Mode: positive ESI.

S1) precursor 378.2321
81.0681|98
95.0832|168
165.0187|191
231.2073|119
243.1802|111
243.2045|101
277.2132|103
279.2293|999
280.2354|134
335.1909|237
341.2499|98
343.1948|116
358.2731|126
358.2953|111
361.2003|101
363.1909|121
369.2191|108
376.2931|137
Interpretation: No annotation. It comes off at 5.5 min.

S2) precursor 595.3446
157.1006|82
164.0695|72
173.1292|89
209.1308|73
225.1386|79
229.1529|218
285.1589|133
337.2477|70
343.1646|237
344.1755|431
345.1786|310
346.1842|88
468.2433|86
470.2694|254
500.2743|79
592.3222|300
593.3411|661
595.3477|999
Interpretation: Fragments with one fitting formula: 157.1006 C12H13+. It comes off at 4.4 min.

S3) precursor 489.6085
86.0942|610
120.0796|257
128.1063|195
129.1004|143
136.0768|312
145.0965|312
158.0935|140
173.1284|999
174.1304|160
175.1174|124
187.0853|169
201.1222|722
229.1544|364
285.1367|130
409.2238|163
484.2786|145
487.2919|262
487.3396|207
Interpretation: Fragments with one fitting formula: 145.0965 C6H13N2O2+, 128.1063 C7H14NO+, 120.0796 C8H10N+. It comes off at 3.8 min.

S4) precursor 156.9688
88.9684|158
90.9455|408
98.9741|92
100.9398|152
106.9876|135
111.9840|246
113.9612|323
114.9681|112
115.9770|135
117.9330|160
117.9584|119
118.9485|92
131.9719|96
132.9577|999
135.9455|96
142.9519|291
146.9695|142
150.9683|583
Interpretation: Reads as inorganic or metal-containing ion. It comes off at 15.0 min.

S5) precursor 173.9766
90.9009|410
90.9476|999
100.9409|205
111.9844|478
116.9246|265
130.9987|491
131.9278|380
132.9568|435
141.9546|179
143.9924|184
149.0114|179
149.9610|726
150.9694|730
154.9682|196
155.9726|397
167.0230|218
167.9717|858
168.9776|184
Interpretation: Reads as inorganic or metal-containing ion. It comes off at 15.0 min.

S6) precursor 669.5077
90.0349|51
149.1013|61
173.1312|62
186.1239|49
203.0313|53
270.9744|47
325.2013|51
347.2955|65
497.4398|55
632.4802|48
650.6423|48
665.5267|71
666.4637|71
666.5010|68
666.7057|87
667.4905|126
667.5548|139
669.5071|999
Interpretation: Tentative composition C42H69O6+. A better scan would help confirm this. It comes off at 13.5 min.

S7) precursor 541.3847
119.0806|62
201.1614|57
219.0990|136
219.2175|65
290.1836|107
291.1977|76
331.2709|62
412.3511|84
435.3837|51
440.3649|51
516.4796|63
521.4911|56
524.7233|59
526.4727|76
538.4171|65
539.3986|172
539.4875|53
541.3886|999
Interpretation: Fragments with one fitting formula: 119.0806 C4H11N2O2+. It comes off at 12.1 min.

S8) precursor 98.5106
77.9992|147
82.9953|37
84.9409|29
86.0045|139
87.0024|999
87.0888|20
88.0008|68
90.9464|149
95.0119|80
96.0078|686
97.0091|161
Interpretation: No confident match or formula. It comes off at 14.8 min.

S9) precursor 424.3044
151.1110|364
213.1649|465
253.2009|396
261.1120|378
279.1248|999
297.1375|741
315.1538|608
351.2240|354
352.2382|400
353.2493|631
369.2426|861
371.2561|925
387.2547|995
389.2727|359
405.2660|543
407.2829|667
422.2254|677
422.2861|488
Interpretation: Tentative composition C24H42NO5+. A better scan would help confirm this. Some main peaks are unassigned, so the spectrum may be mixed. It comes off at 4.3 min.

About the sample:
Source: Mus musculus
Acquired on: maXis
Preparation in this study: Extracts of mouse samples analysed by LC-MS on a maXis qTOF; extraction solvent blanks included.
Sample: genotype: Iga knockout; model: MUP-uPA
Study: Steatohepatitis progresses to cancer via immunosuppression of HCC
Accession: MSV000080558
